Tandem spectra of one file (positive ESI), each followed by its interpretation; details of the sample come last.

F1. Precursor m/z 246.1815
70.065 11 C4H8N+
72.081 63 C4H10N+
83.061 20 C4H7N2+
84.045 34 C4H6NO+
84.081 8 C5H10N+
85.048 3
86.097 100 C5H12N+
87.100 3
101.071 4 C4H9N2O+
114.055 3
116.071 23 C5H10NO2+
117.074 7
118.086 24 C5H12NO2+
126.092 3
129.102 9 C6H13N2O+
138.092 3
147.077 6 C5H11N2O3+
148.061 4
157.097 5 C7H13N2O2+
182.129 10 C9H16N3O+
183.113 46 C9H15N2O2+
184.117 4
227.103 10
228.107 10
228.134 51
229.118 24
229.137 6
230.122 3
Annotation: Ion C11H24N3O3+, likely [M+H]+ of C11H23N3O3; structure open. Likely class: Carboxylic acids and derivatives. Retention 20 s.

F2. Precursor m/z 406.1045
70.065 8 C4H8N+
72.081 3
74.060 5 C3H8NO+
84.044 3
84.081 7 C5H10N+
86.096 7 C5H12N+
96.044 12 C5H6NO+
116.071 4 C5H10NO2+
126.055 5 C6H8NO2+
129.103 4
141.103 4
144.066 12 C6H10NO3+
155.014 4 C5H8NaO2S+
166.087 7 C9H12NO2+
172.040 8
187.108 5 C8H15N2O3+
212.092 8 C10H14NO4+
213.064 96 C10H10N2NaO2+
214.067 11
229.118 5 C10H17N2O4+
247.069 3
284.137 100 C14H19N3NaO2+
285.141 16
324.156 7
354.166 4
362.114 15 C15H21N3NaO4S+
363.118 4
372.177 5
Annotation: Ion formula probably C16H21N3NaO6S+. Retention 29 s.
Structure candidates for C16H21N3O6S [M+Na]+, most likely first: amoxicilloic acid, CC1(C)SC(C(NC(=O)C(N)c2ccc(O)cc2)C(=O)O)NC1C(=O)O: 45%; not listed: 55%

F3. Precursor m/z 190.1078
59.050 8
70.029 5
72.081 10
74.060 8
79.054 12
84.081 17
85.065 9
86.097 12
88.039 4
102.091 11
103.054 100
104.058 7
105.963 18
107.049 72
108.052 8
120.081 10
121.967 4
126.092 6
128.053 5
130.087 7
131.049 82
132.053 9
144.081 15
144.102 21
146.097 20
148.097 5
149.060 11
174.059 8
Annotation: The ion is C8H16NO4+. Retention 30 s.

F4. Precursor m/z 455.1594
70.065 11 C4H8N+
84.081 4
89.071 9 C3H9N2O+
100.040 7 C4H6NO2+
107.049 9 C7H7O+
110.072 6 C5H8N3+
122.060 99 C7H8NO+
126.038 5 C6H8NS+
128.053 30 C6H10NS+
160.043 4 C6H10NO2S+
163.087 4
174.059 100 C7H12NO2S+
175.062 9
189.070 49
190.073 5
191.085 43
193.098 52 C10H13N2O2+
194.101 5
220.108 8 C11H14N3O2+
221.093 4 C11H13N2O3+
229.064 7
277.099 5
323.106 36 C15H19N2O4S+
324.109 4
340.133 5 C15H22N3O4S+
392.207 4
394.257 4
409.313 4
Annotation: Ion C19H27N4O7S+, likely [M+H]+ of C19H26N4O7S; structure open. Retention 41 s.
Structure candidates for C19H26N4O7S [M+H]+, most likely first: CC(N)C(=O)NC(C(=O)NC(C(=O)O)C1NC(C(=O)O)C(C)(C)S1)c1ccc(O)cc1 (in silico): 10%; not listed: 90%

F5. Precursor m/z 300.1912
70.065 63 C4H8N+
86.097 24 C5H12N+
89.060 8
116.071 3
133.086 5
183.150 11 C10H19N2O+
187.108 100 C8H15N2O3+
188.112 9
211.144 9 C11H19N2O2+
283.176 3
300.192 15 precursor
Annotation: Ion C14H26N3O4+, likely [M+H]+ of C14H25N3O4; structure open. Retention 47 s.
Structure candidates for C14H25N3O4 [M+H]+, most likely first: Ile-Pro-Ala, CCC(C)C(N)C(=O)N1CCCC1C(=O)NC(C)C(=O)O: 16%; Leu-Pro-Ala, CC(C)CC(N)C(=O)N1CCCC1C(=O)NC(C)C(=O)O: 11%; not listed: 73%

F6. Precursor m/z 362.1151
60.056 6
60.963 4
70.065 9 C4H8N+
77.908 4
84.081 6 C5H10N+
86.097 28 C5H12N+
88.039 12 C3H6NO2+
100.909 5
101.860 5
103.109 5
107.130 5
132.102 12 C6H14NO2+
172.040 15
175.119 7
177.001 6 C9H5O2S+
185.056 13 C7H9N2O4+
206.122 6
213.064 100 C10H10N2NaO2+
214.068 11
231.061 8
284.137 89 C14H19N3NaO2+
285.140 13
318.262 6
349.068 5
362.114 30 precursor
Annotation: Tentatively CC1(C)SC(CNC(=O)C(N)c2ccc(O)cc2)NC1C(=O)O (C15H21N3O4S, [M+Na]+). Retention 48 s.
Structure candidates for C15H21N3O4S [M+Na]+, most likely first: CC1(C)SC(CNC(=O)C(N)c2ccc(O)cc2)NC1C(=O)O: 52%; not listed: 48%

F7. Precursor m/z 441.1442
57.934 4
58.922 4
70.065 51 C4H8N+
81.988 5
90.977 6
107.049 8 C7H7O+
114.037 10 C5H8NS+
115.098 5 C4H11N4+
124.844 5
131.046 12 C4H7N2O3+
143.045 17 C5H7N2O3+
160.043 100 C6H10NO2S+
162.055 11 C9H8NO2+
171.040 32 C6H7N2O4+
190.050 6 C10H8NO3+
199.109 12 C9H15N2O3+
215.139 43 C10H19N2O3+
225.847 5
265.082 18 C12H13N2O5+
275.070 5 C10H15N2O5S+
349.084 6
Annotation: Ion formula probably C18H25N4O7S+. Another ion of the same compound would help confirm this. Retention 58 s.

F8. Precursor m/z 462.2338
84.045 6
86.097 6
96.867 6
102.055 8
123.081 7 C8H11O+
130.050 8
130.066 11
132.081 10
135.081 9 C9H11O+
145.101 6 C11H13+
148.061 28
157.061 10
157.101 6 C12H13+
161.097 8 C11H13O+
173.134 6 C13H17+
175.075 11 C11H11O2+
175.112 8 C12H15O+
187.087 6
199.112 6 C14H15O+
201.128 7 C14H17O+
203.107 13 C13H15O2+
229.123 10 C15H17O2+
247.133 35 C15H19O3+
265.144 100 C15H21O4+
266.147 16
270.125 12
339.918 7
393.758 6
Annotation: Ion formula probably C21H36NO10+. Retention 114 s.

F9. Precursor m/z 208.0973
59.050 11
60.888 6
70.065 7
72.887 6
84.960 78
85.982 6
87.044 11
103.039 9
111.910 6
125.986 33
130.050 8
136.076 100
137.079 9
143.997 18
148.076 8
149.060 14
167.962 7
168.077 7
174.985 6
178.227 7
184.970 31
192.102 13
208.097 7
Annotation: Ion formula probably C11H14NO3+. A better scan would help confirm this. Much of the strong signal is not assigned to this ion. Retention 116 s.

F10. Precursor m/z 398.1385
70.065 45 C4H8N+
72.081 24 C4H10N+
73.029 9 C3H5O2+
74.060 9 C3H8NO+
80.996 8
84.081 26 C5H10N+
85.029 62 C4H5O2+
86.097 31 C5H12N+
97.029 20 C5H5O2+
101.060 9 C5H9O2+
103.039 12 C4H7O3+
103.054 8 C8H7+
110.071 29 C5H8N3+
120.081 100 C8H10N+
121.085 20
127.039 31 C6H7O3+
127.051 10 C5H7N2O2+
129.055 18 C6H9O3+
130.087 10 C6H12NO2+
133.029 9 C8H5O2+
145.050 44 C6H9O4+
159.152 9
160.043 33 C6H10NO2S+
194.082 12 C10H12NO3+
208.835 8
229.155 20 C11H21N2O3+
349.086 21 C16H17N2O5S+
381.114 12
Annotation: Ion formula probably C17H24N3O6S+. Retention 139 s.

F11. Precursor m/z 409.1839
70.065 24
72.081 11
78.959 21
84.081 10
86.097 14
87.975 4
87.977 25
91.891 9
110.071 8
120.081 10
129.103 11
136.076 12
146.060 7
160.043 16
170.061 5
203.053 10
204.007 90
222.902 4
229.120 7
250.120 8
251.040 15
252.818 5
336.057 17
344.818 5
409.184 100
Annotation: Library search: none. No formula scored well. Fragments with one fitting formula: 136.076 C8H10NO+, 129.103 C6H13N2O+, 120.081 C8H10N+, 110.071 C5H8N3+, 86.097 C5H12N+, 84.081 C5H10N+, 72.081 C4H10N+, 70.065 C4H8N+. Commonly read as 86.097 (leucine or isoleucine immonium), 70.065 (proline immonium), though other structures fit. Retention 143 s.

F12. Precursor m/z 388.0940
70.065 8 C4H8N+
72.081 3
84.081 3
86.097 10 C5H12N+
87.044 5 C4H7O2+
89.060 100 C4H9O2+
90.063 7
95.086 10 C7H11+
116.071 7 C5H10NO2+
120.081 21 C8H10N+
123.081 4 C8H11O+
133.086 63 C6H13O3+
134.089 3
135.117 3
149.096 7 C10H13O+
166.087 20 C9H12NO2+
177.113 10
182.025 29
189.128 4 C13H17O+
207.138 8 C13H19O2+
209.154 3
229.059 48 C10H10N2NaO3+
230.062 6
256.069 4 C11H11N3NaO3+
310.116 29 C15H17N3NaO3+
311.120 7
371.228 16
388.094 67 precursor
Annotation: Tentatively Amoxicillin, CC1(C)SC2C(NC(=O)C(N)c3ccc(O)cc3)C(=O)N2C1C(=O)O or a related isomer (C16H19N3O5S, [M+Na]+). Retention 145 s.
Structure candidates for C16H19N3O5S [M+Na]+, most likely first: amoxicillin diketopiperazine, CC1(C)SC(C2NC(=O)C(c3ccc(O)cc3)NC2=O)NC1C(=O)O: 6%; Amoxicillin, CC1(C)SC2C(NC(=O)C(N)c3ccc(O)cc3)C(=O)N2C1C(=O)O: 4%; not listed: 90%

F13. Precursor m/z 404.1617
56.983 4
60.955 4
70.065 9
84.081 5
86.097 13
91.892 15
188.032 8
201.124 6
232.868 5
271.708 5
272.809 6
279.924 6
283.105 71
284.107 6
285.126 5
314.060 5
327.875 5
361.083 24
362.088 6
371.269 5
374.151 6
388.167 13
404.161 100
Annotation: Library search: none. No formula scored well. Fragments with one fitting formula: 86.097 C5H12N+, 84.081 C5H10N+, 70.065 C4H8N+. Commonly read as 86.097 (leucine or isoleucine immonium), though other structures fit. Retention 160 s.

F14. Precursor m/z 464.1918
58.042 8
73.029 32 C3H5O2+
73.065 4 C4H9O+
80.055 23
87.044 16 C4H7O2+
89.060 100 C4H9O2+
90.063 3
102.068 17
117.091 2
124.081 10
131.071 3
133.086 49 C6H13O3+
134.090 4
146.094 3
147.044 2
155.099 5
169.026 4
177.112 17 C8H17O4+
199.126 6
203.071 9 C12H11O3+
221.139 5 C10H21O5+
288.160 9 C17H22NO3+
Annotation: The ion is C23H30NO9+. Likely class: Organooxygen compounds. A better scan would help confirm this. Retention 198 s.

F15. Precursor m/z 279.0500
60.081 5
64.978 2
65.036 2
72.908 2
80.948 16
81.070 4
82.945 5
85.029 13 C4H5O2+
91.891 7
95.086 5
105.934 2
109.902 2
119.050 4
119.085 3
147.044 100 C9H7O2+
148.048 8
149.024 7 C8H5O3+
216.951 5
243.835 3
252.044 3
Annotation: Ion formula probably C13H11O7+. Retention 199 s.
Structure candidates for C13H12O8 [M+H-H2O]+, most likely first: Coutaric acid, O=C(C=Cc1ccc(O)cc1)OC(C(=O)O)C(O)C(=O)O: 22%; not listed: 78%

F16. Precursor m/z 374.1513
50.976 2
50.977 2
59.042 2
66.994 2
85.029 3 C4H5O2+
90.977 8
91.890 3
91.893 3
92.049 11 C6H6N+
122.060 9 C7H8NO+
135.993 3
138.055 41
139.932 2
152.071 5 C8H10NO2+
153.079 8 C8H11NO2+•
184.043 8 C11H5FN2+•
200.038 4
243.292 2
296.126 32
319.768 3
374.151 100 precursor
Annotation: Ion C19H21FN3O4+, likely [M+H]+ of C19H20FN3O4; structure open. Likely class: Quinolines and derivatives. A better scan would help confirm this. Retention 211 s.
Structure candidates for C19H20FN3O4 [M+H]+, most likely first: N-acetylciprofloxacin, CC(=O)N1CCN(c2cc3c(cc2F)c(=O)c(C(=O)O)cn3C2CC2)CC1: 21%; not listed: 79%

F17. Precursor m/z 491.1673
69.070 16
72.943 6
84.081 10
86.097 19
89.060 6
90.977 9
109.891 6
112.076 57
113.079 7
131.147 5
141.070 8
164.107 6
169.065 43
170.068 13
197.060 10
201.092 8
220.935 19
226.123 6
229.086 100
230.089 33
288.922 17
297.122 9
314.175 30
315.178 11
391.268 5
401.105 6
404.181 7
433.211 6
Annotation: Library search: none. No formula scored well. Fragments with one fitting formula: 164.107 C10H14NO+, 141.070 C11H9+, 112.076 C6H10NO+, 89.060 C4H9O2+, 86.097 C5H12N+, 84.081 C5H10N+, 69.070 C5H9+. Commonly read as 86.097 (leucine or isoleucine immonium), though other structures fit. Retention 214 s.

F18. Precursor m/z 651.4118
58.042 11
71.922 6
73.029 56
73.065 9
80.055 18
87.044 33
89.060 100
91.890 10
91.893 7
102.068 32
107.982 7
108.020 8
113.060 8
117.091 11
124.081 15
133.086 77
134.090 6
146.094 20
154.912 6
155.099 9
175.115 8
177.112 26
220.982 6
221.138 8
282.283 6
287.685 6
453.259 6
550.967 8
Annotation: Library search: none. No formula scored well. Fragments with one fitting formula: 133.086 C6H13O3+, 117.091 C6H13O2+, 113.060 C6H9O2+, 108.020 C4H2N3O+, 89.060 C4H9O2+, 87.044 C4H7O2+, 73.065 C4H9O+, 73.029 C3H5O2+. Commonly read as 133.086 (polyethylene glycol unit), 89.060 (polyethylene glycol unit), though other structures fit. Retention 251 s.

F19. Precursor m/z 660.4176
58.042 6
71.041 6
73.029 41 C3H5O2+
73.065 14 C4H9O+
80.055 27
83.114 6
87.044 21 C4H7O2+
89.060 100 C4H9O2+
102.068 17
124.081 18
133.086 54 C6H13O3+
168.937 8
177.113 23 C8H17O4+
199.126 7
221.138 7 C10H21O5+
225.287 7
228.932 7
266.019 7
286.239 7 C16H32NO3+
328.244 7
634.968 6
Annotation: Ion C30H62NO14+, likely [M+NH4]+ of C30H58O14; structure open. Retention 252 s.

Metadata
Source: Homo sapiens
MS platform: Q Exactive
Preparation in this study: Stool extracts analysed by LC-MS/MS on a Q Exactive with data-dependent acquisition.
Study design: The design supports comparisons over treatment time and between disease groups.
Material: feces
Clinical group: ulcerative colitis
Time: week 4
Study: Untargeted Metabolomics Samples UCSD
